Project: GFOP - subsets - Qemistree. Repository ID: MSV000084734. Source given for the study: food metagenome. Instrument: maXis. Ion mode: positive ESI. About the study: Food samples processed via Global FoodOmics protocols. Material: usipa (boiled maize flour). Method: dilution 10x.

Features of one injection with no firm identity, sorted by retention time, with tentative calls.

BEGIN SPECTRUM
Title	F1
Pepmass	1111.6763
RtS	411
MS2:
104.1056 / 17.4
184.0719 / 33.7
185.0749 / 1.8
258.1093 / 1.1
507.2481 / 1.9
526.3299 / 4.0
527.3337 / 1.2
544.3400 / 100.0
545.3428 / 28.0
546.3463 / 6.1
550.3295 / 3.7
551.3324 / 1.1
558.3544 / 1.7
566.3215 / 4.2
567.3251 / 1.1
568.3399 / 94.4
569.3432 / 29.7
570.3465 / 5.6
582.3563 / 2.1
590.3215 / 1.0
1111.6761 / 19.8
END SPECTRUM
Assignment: Tentative composition C58H101N2O14P2+. This ion alone may not settle the call. Much of the strong signal is not assigned to this ion.

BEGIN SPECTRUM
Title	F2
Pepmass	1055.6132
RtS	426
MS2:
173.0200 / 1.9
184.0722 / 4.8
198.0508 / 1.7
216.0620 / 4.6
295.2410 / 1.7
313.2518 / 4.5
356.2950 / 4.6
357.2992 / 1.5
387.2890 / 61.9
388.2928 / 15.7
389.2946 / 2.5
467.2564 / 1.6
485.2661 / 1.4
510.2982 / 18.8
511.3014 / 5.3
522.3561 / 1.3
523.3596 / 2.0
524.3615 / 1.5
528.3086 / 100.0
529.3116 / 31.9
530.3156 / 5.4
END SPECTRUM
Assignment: Tentative composition C54H93N2O14P2+. This ion alone may not settle the call. Much of the strong signal is not assigned to this ion.

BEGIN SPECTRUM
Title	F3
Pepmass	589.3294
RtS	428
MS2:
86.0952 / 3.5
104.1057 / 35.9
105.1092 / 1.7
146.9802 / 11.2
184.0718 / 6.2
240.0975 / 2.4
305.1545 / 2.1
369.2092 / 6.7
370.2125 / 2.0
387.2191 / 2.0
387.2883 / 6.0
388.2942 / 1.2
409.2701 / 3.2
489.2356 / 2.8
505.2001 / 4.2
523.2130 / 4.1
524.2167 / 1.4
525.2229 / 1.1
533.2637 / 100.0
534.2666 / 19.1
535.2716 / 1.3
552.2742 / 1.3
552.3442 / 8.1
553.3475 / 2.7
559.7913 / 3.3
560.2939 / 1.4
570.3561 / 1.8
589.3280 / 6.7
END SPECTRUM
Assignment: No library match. No formula scored well. Mass differences fit C4H8 to 533.2637. Low-mass fragments fit 104.1057 C5H14NO+. Commonly read as 104.1057 (choline), though other structures fit.

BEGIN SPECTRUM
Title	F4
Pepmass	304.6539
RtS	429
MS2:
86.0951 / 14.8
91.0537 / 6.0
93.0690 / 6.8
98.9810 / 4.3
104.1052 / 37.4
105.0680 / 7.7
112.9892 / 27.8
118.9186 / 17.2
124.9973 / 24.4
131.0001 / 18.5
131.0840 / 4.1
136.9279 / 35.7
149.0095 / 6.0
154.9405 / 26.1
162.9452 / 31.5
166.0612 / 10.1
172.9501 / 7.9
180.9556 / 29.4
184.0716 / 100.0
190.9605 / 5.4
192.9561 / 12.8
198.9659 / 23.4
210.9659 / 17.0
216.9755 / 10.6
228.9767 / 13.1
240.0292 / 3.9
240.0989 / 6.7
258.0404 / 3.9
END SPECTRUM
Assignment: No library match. No formula scored well. Low-mass fragments fit 104.1052 C5H14NO+, 93.0690 C7H9+, 91.0537 C7H7+, 86.0951 C5H12N+. Commonly read as 104.1052 (choline), though other structures fit.

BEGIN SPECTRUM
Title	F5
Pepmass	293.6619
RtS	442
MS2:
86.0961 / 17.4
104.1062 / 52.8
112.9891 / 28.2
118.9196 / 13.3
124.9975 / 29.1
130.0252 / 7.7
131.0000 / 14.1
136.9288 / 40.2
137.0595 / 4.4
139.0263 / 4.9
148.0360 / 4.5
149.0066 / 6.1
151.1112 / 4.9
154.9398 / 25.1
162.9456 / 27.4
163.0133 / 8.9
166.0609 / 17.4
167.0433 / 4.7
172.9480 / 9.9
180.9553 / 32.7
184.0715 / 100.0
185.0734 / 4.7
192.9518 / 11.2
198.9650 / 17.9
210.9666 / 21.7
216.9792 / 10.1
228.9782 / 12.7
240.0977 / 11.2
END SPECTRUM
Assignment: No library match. No formula scored well. Low-mass fragments fit 86.0961 C5H12N+.

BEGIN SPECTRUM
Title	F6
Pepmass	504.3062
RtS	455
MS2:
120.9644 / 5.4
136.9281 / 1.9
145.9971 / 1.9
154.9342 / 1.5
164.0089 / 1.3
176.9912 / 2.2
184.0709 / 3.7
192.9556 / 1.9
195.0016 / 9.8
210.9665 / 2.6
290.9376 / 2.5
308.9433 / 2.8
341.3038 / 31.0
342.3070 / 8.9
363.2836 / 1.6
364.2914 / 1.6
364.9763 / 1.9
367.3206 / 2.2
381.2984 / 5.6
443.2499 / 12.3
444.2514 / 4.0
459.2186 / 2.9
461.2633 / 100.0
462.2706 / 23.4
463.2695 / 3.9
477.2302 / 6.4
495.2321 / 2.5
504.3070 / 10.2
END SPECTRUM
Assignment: Ion formula C23H48NNaO7P+; adduct and structure open. A better scan would help confirm this.

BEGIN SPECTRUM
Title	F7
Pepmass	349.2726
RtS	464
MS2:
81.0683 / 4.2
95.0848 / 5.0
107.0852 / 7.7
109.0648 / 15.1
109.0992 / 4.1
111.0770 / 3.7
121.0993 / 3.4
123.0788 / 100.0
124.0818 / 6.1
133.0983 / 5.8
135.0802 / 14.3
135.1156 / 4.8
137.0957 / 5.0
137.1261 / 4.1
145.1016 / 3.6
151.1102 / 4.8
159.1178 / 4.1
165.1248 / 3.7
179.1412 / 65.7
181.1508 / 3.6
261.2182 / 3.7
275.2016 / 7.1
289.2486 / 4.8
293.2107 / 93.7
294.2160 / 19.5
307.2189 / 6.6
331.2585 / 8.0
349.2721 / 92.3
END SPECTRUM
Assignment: C22H37O3+; most likely C22H36O3 as [M+H]+. No structure assigned. Confidence 0.80.
Ranked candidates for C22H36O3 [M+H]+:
  CCCC=Cc1oc(CCCCCCCCCCC(=O)O)c(C)c1C (0.29)
  not listed (0.71)
Peak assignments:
  349.2721 C22H37O3+ (precursor)
  331.2585 C22H35O2+
  289.2486 C20H33O+
  179.1412 C12H19O+
  151.1102 C10H15O+
  137.0957 C9H13O+
  135.1156 C10H15+
  135.0802 C9H11O+
  123.0788 C8H11O+
  109.0992 C8H13+
  109.0648 C7H9O+
  107.0852 C8H11+
  95.0848 C7H11+
  81.0683 C6H9+

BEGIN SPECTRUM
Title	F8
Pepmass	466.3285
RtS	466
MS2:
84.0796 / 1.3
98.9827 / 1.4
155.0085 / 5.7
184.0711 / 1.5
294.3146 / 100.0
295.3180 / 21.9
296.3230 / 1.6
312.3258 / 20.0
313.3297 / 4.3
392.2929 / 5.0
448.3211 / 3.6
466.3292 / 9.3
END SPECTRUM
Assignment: Tentative composition C23H49NO6P+. This ion alone may not settle the call.

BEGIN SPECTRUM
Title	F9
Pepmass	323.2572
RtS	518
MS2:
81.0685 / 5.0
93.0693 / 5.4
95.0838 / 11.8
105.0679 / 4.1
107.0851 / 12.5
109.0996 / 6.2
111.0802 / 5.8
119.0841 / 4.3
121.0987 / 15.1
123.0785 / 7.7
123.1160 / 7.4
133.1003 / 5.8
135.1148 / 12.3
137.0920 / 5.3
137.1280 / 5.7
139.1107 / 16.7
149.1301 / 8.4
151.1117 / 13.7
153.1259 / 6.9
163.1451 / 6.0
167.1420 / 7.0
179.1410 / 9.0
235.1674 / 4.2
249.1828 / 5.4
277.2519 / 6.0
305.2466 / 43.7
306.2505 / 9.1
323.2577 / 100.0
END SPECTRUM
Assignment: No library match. No formula scored well. Low-mass fragments fit 167.1420 C11H19O+, 139.1107 C9H15O+, 135.1148 C10H15+, 133.1003 C10H13+, 123.1160 C9H15+, 119.0841 C9H11+, 111.0802 C7H11O+, 109.0996 C8H13+, 107.0851 C8H11+, 93.0693 C7H9+, 81.0685 C6H9+.

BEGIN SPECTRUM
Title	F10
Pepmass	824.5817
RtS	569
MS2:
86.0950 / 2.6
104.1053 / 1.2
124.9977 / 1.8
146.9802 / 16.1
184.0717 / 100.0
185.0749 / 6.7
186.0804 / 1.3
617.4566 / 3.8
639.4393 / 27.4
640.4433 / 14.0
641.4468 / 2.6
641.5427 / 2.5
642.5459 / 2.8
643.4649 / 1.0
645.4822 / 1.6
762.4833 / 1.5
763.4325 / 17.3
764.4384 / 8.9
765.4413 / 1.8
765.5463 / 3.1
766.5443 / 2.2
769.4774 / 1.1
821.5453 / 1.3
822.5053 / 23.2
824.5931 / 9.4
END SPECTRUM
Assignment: Likely the lipid PC 38:5;O (C46H82NO9P, [M+H]+). Confidence 0.80.
Peak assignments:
  640.4433 C36H65O7P+•
  184.0717 C5H15NO4P+

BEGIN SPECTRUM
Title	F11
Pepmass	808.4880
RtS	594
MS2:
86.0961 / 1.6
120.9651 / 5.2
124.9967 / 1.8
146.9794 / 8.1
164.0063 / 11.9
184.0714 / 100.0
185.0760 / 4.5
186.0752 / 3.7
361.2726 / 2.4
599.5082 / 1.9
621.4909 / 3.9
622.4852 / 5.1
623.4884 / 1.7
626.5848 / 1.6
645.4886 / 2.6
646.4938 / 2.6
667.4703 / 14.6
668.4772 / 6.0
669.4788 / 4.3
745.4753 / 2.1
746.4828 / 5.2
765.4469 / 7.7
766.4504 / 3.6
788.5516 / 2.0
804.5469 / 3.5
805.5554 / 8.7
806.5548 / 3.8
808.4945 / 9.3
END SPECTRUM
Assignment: Tentative composition C45H72NNaO8P+. Class: Glycerophospholipids. This ion alone may not settle the call. Confidence 0.87.
Peak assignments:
  746.4828 C44H70NNaO5P+
  164.0063 C2H8NNaO4P+
  146.9794 C2H5NaO4P+

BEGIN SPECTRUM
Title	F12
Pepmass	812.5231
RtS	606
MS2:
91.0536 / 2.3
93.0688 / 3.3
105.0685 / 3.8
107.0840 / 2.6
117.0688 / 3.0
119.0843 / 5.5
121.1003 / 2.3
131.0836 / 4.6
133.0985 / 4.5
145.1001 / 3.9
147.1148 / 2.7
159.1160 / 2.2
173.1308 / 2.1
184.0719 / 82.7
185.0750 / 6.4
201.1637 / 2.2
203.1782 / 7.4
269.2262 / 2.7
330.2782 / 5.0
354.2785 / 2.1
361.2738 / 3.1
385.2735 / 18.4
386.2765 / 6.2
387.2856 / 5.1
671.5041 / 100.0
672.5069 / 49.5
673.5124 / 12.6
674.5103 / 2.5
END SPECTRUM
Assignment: Ion formula C47H75NO8P+; adduct and structure open. Confidence 0.99.
Peak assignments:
  387.2856 C25H39O3+
  385.2735 C28H35N+•
  203.1782 C15H23+
  184.0719 C5H15NO4P+
  131.0836 C10H11+
  119.0843 C9H11+

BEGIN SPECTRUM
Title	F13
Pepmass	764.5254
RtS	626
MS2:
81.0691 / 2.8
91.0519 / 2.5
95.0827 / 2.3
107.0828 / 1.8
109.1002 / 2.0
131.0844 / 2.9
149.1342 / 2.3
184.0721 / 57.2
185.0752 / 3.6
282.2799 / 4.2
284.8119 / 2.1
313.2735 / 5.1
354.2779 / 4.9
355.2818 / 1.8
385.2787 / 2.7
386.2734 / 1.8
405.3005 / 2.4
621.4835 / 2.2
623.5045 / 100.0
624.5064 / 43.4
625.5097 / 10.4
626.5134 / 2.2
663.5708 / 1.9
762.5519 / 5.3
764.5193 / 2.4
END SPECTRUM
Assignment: Ion formula C43H75NO8P+; adduct and structure open.
